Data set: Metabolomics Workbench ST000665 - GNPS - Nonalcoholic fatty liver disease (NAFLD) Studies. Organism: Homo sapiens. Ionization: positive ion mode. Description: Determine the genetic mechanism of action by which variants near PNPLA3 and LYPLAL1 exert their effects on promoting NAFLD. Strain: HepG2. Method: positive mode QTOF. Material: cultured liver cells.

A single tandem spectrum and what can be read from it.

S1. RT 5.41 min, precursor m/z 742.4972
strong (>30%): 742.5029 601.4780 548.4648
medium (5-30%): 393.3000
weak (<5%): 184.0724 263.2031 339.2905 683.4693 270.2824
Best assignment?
Tentative composition C40H73NO9P+.
Fragment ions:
- 184.0724: C5H15NO4P+
- 263.2031: C17H27O2+
- 393.3000: C24H41O4+
- 601.4780: C38H66O3P+
- 742.5029: C40H73NO9P+ (precursor)
